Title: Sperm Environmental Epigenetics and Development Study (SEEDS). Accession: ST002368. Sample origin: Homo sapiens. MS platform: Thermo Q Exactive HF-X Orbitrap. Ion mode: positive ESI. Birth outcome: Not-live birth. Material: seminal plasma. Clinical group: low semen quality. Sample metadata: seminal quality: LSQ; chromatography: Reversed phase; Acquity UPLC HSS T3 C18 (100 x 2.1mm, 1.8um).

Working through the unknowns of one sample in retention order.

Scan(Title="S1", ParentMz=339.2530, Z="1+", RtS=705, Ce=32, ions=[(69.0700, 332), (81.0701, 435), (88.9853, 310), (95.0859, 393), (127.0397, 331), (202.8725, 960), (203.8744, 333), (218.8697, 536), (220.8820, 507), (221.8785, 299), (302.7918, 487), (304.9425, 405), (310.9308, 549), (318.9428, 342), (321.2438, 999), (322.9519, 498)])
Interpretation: Ion formula probably C20H35O4+.

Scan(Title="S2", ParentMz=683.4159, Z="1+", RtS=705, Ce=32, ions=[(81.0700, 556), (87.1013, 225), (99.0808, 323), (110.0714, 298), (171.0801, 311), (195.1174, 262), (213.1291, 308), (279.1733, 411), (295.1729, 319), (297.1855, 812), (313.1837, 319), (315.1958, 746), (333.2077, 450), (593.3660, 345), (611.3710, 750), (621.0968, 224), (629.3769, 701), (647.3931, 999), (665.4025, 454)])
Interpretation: Small ions: 110.0714 C5H8N3+, 99.0808 C6H11O+, 81.0700 C6H9+. No formula scored well. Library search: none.

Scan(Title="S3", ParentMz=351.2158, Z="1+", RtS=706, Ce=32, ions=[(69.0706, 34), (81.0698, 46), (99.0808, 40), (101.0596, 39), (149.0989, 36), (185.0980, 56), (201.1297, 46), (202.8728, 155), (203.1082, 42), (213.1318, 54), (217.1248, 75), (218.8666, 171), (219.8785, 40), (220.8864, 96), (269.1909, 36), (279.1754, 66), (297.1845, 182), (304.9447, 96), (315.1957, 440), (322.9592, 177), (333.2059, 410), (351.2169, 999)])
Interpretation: C20H31O5+; most likely C20H30O5 as [M+H]+. No structure assigned.
Possible structures for C20H30O5 [M+H]+ (probability): 0.12 19-hydroxy-PGB2, CC(O)CCCC(O)C=CC1=C(CC=CCCCC(=O)O)C(=O)CC1; 0.88 none of these
Fragment ions: 69.0706 = C5H9+; 81.0698 = C6H9+; 99.0808 = C6H11O+; 101.0596 = C5H9O2+; 269.1909 = C19H25O+ loss of CH6O4; 279.1754 = C20H23O+ loss of H8O4; 297.1845 = C20H25O2+ loss of 3 H2O; 315.1957 = C20H27O3+ loss of 2 H2O; 333.2059 = C20H29O4+ loss of H2O; 351.2169 = C20H31O5+ (precursor)

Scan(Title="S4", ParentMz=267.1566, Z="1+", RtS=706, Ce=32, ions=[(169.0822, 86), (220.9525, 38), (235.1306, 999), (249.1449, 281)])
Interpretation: Ion formula probably C13H24NaO4+. This scan alone may not settle the call. The spectrum may be mixed.
Fragment ions: 235.1306 = C12H20NaO3+ loss of CH4O

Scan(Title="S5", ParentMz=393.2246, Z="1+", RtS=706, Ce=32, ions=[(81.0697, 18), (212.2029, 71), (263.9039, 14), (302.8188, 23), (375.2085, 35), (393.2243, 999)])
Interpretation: Ion formula probably C20H34NaO6+.

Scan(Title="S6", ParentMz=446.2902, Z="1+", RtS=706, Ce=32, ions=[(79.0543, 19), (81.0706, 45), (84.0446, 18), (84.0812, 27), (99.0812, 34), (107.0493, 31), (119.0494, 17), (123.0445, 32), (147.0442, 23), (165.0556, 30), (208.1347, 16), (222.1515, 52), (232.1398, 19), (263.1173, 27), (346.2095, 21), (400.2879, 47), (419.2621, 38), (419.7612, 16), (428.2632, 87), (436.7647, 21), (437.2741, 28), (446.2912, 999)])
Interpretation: Ion formula probably C26H40NO5+. This scan alone may not settle the call.

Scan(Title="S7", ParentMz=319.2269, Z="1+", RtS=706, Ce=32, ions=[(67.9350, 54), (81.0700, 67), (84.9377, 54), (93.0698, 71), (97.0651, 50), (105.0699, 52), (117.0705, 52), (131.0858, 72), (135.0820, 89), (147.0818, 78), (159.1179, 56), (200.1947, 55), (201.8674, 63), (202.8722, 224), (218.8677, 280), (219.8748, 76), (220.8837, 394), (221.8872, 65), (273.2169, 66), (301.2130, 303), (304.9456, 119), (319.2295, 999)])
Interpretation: Small ions: 131.0858 C10H11+, 117.0705 C9H9+, 105.0699 C8H9+, 97.0651 C6H9O+, 93.0698 C7H9+, 81.0700 C6H9+. No formula scored well. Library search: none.

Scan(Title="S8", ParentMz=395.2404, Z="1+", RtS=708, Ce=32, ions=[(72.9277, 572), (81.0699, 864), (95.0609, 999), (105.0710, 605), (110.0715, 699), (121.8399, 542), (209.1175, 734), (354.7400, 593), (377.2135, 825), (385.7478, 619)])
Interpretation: Ion formula probably C20H36NaO6+. This scan alone may not settle the call.

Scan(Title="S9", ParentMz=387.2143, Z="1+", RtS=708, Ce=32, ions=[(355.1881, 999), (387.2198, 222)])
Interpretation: The ion is C21H32NaO5+. This scan alone may not settle the call.
Fragment ions: 355.1881 = C20H28NaO4+ loss of CH4O

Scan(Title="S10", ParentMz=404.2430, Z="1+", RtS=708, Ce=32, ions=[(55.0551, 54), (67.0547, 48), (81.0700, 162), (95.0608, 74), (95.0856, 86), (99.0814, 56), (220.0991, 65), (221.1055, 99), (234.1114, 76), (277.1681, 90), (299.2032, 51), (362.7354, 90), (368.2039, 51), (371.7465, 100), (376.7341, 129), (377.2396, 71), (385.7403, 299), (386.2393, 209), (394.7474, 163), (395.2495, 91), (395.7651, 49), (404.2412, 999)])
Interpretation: The ion is C23H34NO5+. This scan alone may not settle the call.

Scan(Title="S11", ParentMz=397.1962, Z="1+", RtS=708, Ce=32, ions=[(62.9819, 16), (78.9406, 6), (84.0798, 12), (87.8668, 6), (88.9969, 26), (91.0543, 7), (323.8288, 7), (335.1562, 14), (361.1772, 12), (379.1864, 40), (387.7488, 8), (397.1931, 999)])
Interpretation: Mass differences fit H2O to 379.1864. Small ions: 91.0543 C7H7+. No formula scored well. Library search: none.

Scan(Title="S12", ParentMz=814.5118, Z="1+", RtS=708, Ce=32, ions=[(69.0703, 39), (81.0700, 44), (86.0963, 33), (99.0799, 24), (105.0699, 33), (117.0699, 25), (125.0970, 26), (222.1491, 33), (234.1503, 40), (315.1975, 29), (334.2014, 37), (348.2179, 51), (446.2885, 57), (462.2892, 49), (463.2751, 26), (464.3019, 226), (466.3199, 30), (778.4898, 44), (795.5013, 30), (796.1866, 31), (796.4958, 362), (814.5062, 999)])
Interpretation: Mass differences fit 2 H2O to 778.4898. Small ions: 117.0699 C9H9+, 105.0699 C8H9+, 86.0963 C5H12N+, 81.0700 C6H9+, 69.0703 C5H9+. No formula scored well. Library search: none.

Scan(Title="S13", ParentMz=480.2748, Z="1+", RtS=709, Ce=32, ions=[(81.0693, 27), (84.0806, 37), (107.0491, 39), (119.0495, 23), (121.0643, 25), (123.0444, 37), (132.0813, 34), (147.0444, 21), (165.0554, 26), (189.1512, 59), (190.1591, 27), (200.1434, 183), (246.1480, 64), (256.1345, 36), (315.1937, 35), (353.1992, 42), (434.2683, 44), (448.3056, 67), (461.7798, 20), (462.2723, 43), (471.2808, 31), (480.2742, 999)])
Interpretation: C29H38NO5+; most likely C29H37NO5 as [M+H]+. No structure assigned.
Fragment ions: 81.0693 = C6H9+; 84.0806 = C5H10N+; 107.0491 = C7H7O+; 119.0495 = C8H7O+; 121.0643 = C8H9O+; 123.0444 = C7H7O2+; 132.0813 = C9H10N+; 147.0444 = C9H7O2+; 165.0554 = C9H9O3+; 189.1512 = C13H19N+•; 190.1591 = C13H20N+; 200.1434 = C14H18N+; 353.1992 = C22H27NO3+•; 434.2683 = C28H36NO3+ loss of CH2O2; 480.2742 = C29H38NO5+ (precursor)

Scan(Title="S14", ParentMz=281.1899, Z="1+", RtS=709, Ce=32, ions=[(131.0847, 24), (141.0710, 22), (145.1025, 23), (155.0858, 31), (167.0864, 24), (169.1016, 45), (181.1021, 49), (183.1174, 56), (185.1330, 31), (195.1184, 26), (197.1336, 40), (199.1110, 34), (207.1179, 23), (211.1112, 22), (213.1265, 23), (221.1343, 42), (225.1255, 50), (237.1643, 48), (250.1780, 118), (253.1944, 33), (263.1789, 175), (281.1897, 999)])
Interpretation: A weak lead: FA 20:7, C20H26O2, [M+H-H2O]+.
Fragment ions: 141.0710 = C11H9+; 155.0858 = C12H11+; 167.0864 = C13H11+; 169.1016 = C13H13+; 181.1021 = C14H13+; 183.1174 = C14H15+ loss of C6H10O; 185.1330 = C14H17+ loss of C6H8O; 197.1336 = C15H17+ loss of C5H8O; 199.1110 = C14H15O+ loss of C6H10; 207.1179 = C16H15+ loss of C4H10O; 211.1112 = C15H15O+ loss of C5H10; 237.1643 = C18H21+ loss of C2H4O; 253.1944 = C19H25+ loss of CO; 263.1789 = C20H23+ loss of H2O; 281.1897 = C20H25O+ (precursor)

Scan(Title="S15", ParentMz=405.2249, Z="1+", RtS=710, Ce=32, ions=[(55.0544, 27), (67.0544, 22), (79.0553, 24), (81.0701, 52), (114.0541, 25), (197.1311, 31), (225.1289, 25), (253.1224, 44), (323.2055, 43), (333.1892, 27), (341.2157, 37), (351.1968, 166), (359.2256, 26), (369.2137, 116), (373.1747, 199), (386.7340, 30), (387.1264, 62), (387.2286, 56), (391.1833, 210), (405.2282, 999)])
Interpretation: Small ions: 81.0701 C6H9+, 67.0544 C5H7+, 55.0544 C4H7+. No formula scored well. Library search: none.

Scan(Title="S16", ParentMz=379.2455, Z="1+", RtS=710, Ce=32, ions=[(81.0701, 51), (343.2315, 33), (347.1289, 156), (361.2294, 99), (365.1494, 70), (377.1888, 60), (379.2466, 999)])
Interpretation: Ion formula probably C20H36NaO5+. This scan alone may not settle the call.

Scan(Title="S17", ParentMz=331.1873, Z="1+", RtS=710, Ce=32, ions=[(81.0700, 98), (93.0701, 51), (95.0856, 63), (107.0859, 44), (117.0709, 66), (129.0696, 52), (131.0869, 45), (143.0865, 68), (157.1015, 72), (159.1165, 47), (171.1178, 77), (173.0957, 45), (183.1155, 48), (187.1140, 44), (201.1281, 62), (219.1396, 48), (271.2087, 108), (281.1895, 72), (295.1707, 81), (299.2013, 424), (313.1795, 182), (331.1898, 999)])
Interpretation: Ion formula probably C18H28NaO4+. This scan alone may not settle the call.

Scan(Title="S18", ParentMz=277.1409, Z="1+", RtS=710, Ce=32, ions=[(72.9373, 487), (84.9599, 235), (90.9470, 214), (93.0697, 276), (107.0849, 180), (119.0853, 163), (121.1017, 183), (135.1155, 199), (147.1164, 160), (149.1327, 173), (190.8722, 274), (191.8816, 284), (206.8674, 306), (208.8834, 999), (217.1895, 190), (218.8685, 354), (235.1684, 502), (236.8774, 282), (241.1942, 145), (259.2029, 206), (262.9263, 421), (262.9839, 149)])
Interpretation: The ion is C14H22NaO4+. Another ion of the same compound would help confirm this. The spectrum may be mixed.

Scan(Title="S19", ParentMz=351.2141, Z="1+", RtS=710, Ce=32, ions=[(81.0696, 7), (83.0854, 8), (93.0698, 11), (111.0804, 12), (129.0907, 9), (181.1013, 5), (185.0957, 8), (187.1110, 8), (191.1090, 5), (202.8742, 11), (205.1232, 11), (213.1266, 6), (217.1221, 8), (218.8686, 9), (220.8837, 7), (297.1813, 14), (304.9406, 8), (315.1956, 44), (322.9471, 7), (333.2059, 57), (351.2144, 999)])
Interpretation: Ion formula probably C18H32NaO5+. This scan alone may not settle the call.

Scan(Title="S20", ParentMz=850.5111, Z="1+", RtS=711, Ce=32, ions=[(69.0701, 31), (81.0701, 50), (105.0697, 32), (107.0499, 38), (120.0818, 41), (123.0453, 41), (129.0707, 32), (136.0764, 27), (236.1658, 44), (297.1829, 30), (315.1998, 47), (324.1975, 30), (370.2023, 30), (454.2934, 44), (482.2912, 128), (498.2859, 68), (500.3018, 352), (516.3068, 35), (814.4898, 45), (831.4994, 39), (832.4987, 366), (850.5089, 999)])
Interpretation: Mass differences fit 2 H2O to 814.4898. Small ions: 105.0697 C8H9+, 81.0701 C6H9+, 69.0701 C5H9+. No formula scored well. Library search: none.

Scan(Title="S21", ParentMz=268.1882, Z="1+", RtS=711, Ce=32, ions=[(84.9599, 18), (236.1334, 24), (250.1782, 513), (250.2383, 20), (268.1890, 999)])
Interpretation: Mass differences fit H2O to 250.1782. Tentative formulas, best first: C13H27NNaO3+ 0.13. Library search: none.

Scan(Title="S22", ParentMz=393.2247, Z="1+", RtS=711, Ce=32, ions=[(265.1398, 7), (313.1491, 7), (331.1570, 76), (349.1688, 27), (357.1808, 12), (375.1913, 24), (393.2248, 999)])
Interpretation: The ion is C20H34NaO6+. This scan alone may not settle the call. The spectrum may be mixed.
